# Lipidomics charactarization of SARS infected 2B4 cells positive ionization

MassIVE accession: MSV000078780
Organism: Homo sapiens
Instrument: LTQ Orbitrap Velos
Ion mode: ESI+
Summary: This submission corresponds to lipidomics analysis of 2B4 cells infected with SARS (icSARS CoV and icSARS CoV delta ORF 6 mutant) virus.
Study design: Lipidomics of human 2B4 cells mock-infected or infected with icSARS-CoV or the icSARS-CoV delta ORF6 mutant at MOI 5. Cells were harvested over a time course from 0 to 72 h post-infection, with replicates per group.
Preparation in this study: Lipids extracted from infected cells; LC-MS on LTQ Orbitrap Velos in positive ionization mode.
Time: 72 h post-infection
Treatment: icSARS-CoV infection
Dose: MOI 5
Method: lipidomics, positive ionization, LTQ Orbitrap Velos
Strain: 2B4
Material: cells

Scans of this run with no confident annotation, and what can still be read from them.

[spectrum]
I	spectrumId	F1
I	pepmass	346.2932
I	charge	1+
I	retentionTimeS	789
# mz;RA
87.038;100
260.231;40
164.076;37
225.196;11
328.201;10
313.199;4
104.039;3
The ion is C19H40NO4+. This scan alone may not settle the call. Much of the strong signal is not assigned to this ion.

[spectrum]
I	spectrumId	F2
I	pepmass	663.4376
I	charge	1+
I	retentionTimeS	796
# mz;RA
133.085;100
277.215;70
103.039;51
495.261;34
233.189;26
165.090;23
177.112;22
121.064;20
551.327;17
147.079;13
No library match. No confident formula. Small ions: 133.085 C6H13O3+, 103.039 C4H7O3+.

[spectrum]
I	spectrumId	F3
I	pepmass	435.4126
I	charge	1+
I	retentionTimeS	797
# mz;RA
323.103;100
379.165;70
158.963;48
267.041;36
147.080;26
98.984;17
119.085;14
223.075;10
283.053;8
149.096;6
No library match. No confident formula. Small ions: 149.096 C10H13O+, 119.085 C9H11+.

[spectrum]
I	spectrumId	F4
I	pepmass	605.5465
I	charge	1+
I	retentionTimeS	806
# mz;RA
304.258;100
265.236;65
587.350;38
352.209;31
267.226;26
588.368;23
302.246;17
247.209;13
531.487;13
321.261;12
The ion is C39H73O4+. This scan alone may not settle the call.

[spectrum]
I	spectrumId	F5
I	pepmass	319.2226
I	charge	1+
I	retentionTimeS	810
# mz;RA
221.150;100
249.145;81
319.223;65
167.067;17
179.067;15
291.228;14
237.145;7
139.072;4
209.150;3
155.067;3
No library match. Formula candidates: C18H32NaO3+ 0.22. Losses from the precursor: CO to 291.228.

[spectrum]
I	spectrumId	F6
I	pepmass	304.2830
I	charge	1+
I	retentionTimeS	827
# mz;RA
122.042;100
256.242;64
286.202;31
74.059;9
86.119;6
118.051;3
Tentative composition C17H38NO3+. This scan alone may not settle the call. Much of the strong signal is not assigned to this ion.

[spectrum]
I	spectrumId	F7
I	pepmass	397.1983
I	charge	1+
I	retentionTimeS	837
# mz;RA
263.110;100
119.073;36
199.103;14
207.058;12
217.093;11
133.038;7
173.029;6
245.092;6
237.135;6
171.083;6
The ion is C24H29O5+. This scan alone may not settle the call. Much of the strong signal is not assigned to this ion.

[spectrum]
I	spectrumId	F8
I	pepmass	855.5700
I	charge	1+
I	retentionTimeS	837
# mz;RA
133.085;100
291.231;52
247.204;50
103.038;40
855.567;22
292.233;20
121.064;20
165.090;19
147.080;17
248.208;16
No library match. No confident formula. Small ions: 133.085 C6H13O3+, 121.064 C8H9O+, 103.038 C4H7O3+.
